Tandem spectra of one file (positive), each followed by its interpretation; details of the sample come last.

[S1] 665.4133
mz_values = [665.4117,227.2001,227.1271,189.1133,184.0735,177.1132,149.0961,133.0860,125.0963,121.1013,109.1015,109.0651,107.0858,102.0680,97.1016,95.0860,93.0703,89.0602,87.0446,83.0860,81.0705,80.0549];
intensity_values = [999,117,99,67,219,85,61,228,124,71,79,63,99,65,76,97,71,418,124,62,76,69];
Low-mass fragments fit 133.0860 C6H13O3+, 125.0963 C8H13O+, 109.1015 C8H13+, 107.0858 C8H11+, 97.1016 C7H13+, 95.0860 C7H11+, 89.0602 C4H9O2+, 87.0446 C4H7O2+. Possible markers: 133.0860 (polyethylene glycol unit), 89.0602 (polyethylene glycol unit). No confident formula. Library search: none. RT 5.0 min.

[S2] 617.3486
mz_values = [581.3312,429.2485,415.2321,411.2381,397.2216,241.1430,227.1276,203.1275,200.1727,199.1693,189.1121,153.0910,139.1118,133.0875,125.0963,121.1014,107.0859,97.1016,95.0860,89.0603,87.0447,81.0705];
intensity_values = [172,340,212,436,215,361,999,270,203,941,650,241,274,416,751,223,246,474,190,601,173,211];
Assigned ions: 227.1276 C12H19O4+, 199.1693 C12H23O2+, 125.0963 C8H13O+. Tentative composition C31H53O12+. RT 5.0 min.

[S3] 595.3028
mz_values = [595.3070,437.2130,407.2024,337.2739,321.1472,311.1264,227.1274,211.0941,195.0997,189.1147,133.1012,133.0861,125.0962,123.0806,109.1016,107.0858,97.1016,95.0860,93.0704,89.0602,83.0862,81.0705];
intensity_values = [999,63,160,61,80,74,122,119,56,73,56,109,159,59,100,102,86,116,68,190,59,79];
Low-mass fragments fit 133.0861 C6H13O3+, 125.0962 C8H13O+, 109.1016 C8H13+, 107.0858 C8H11+, 97.1016 C7H13+, 95.0860 C7H11+, 89.0602 C4H9O2+, 81.0705 C6H9+. Possible markers: 133.0861 (polyethylene glycol unit), 89.0602 (polyethylene glycol unit). No confident formula. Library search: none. RT 5.0 min.

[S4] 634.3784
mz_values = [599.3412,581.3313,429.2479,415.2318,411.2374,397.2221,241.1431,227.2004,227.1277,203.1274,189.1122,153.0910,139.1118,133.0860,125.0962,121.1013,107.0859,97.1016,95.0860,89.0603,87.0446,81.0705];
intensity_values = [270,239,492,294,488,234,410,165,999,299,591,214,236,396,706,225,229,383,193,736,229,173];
Losses from the precursor: H2O + NH3 to 599.3412. Peaks explained: 227.1277 C12H19O4+, 125.0962 C8H13O+, 89.0603 C4H9O2+. Tentative composition C31H56NO12+. RT 5.0 min.

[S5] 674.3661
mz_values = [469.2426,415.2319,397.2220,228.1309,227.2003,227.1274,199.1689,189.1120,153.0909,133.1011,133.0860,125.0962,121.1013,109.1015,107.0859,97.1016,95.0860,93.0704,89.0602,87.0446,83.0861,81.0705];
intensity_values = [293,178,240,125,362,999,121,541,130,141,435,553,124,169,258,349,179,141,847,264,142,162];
Low-mass fragments fit 133.0860 C6H13O3+, 125.0962 C8H13O+, 109.1015 C8H13+, 107.0859 C8H11+, 97.1016 C7H13+, 95.0860 C7H11+, 89.0602 C4H9O2+, 87.0446 C4H7O2+. Possible markers: 133.0860 (polyethylene glycol unit), 89.0602 (polyethylene glycol unit). No confident formula. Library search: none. RT 5.0 min.

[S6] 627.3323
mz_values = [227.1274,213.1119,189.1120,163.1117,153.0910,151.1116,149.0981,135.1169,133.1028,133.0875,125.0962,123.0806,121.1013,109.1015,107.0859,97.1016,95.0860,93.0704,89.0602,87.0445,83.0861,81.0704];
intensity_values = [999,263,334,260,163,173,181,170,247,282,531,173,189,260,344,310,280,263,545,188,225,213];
Tentative composition C26H48N6NaO10+. The call may need more than this one scan. (p = 0.50). RT 5.0 min.
Candidates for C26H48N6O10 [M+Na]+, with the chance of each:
- NCCCCN(O)C(=O)CCC(=O)NCCCCCN(O)C(=O)CCC(=O)NCCCCCN(O)C(=O)CCC(=O)O, p=24%
- other, p=76%

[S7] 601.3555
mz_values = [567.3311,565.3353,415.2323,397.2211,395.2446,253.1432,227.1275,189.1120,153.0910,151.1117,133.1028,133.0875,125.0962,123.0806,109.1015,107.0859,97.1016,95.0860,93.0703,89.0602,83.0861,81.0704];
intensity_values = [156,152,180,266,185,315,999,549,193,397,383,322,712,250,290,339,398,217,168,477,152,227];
Losses from the precursor: 2 H2O to 565.3353. Tentative composition C31H53O11+. Another ion of the same compound would help confirm this. (p = 0.68). RT 5.0 min.

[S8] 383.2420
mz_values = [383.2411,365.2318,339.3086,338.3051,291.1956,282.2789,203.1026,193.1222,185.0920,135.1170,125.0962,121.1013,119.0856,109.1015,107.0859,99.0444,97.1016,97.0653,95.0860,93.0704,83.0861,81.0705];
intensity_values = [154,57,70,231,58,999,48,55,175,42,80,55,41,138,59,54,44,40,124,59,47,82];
Tentative composition C21H35O6+. Another ion of the same compound would help confirm this. Much of the strong signal is not assigned to this ion. RT 5.0 min.

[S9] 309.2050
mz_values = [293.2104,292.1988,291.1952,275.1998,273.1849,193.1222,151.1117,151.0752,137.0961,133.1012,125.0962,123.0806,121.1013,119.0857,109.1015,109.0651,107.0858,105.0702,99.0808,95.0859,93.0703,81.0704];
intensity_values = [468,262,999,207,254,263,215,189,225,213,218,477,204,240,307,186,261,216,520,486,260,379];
Losses from the precursor: H2O to 291.1952, 2 H2O to 273.1849. Fragment formulas: 291.1952 C18H27O3+, 99.0808 C6H11O+, 95.0859 C7H11+. A weak lead: FA 18:4;O2, C18H28O4, [M+H]+. (p = 0.56). RT 5.0 min.

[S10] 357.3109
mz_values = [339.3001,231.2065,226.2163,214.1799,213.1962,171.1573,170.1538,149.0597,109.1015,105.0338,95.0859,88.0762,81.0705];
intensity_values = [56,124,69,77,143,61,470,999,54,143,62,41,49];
Low-mass fragments fit 109.1015 C8H13+, 95.0859 C7H11+. No confident formula. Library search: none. RT 5.0 min.

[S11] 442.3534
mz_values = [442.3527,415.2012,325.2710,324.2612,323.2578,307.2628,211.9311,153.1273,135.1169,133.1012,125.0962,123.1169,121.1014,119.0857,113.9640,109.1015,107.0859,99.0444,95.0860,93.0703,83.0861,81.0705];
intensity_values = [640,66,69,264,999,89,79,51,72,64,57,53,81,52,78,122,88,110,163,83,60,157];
Ranked ion formulas (unconfirmed): C25H48NO5+, score 0.53. If C25H48NO5+: fragments: 323.2578 C20H35O3+, 95.0860 C7H11+, 81.0705 C6H9+. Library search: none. RT 5.0 min.

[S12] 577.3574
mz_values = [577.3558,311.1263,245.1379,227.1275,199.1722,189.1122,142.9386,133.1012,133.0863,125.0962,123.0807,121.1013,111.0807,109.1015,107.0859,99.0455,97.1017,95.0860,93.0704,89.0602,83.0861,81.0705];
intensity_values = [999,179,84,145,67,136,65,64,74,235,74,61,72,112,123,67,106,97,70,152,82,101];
[M+Na]+ of C27H54O11; best candidate, uncertain: CCCCCCCCC(=O)OCCOCCOCCOCCOCCOCCOCCOCCOCCO. Another ion of the same compound would help confirm this. (p = 0.51). RT 5.0 min.

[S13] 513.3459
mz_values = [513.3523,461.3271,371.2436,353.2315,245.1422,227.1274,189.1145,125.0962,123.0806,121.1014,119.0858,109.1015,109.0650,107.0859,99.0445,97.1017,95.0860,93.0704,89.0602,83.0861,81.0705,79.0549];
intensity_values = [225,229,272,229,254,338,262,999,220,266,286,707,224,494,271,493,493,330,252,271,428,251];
Low-mass fragments fit 125.0962 C8H13O+, 119.0858 C9H11+, 109.1015 C8H13+, 107.0859 C8H11+, 97.1017 C7H13+, 95.0860 C7H11+, 93.0704 C7H9+, 81.0705 C6H9+. No confident formula. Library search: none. RT 5.0 min.

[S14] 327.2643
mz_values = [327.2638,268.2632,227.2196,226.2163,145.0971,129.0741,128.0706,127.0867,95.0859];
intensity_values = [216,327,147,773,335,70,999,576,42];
Ion C18H35N2O3+, likely [M+H]+ of C18H34N2O3; structure open. A better scan would help confirm this. (p = 0.76). RT 5.0 min.

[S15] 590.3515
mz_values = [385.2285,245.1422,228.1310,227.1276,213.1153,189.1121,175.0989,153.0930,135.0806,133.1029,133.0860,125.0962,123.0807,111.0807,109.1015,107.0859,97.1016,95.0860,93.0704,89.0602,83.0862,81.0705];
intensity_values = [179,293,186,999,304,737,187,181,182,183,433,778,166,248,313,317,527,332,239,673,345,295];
Low-mass fragments fit 133.0860 C6H13O3+, 125.0962 C8H13O+, 109.1015 C8H13+, 107.0859 C8H11+, 97.1016 C7H13+, 95.0860 C7H11+, 89.0602 C4H9O2+, 83.0862 C6H11+. Possible markers: 133.0860 (polyethylene glycol unit), 89.0602 (polyethylene glycol unit). No confident formula. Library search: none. RT 5.0 min.

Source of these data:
Listed for the study as a whole: Homo sapiens, environmental samples
MS platform: Orbitrap (Q-Exactive)
Preparation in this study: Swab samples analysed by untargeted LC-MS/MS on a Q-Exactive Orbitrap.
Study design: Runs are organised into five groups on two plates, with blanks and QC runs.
Sample metadata: material: swab
MassIVE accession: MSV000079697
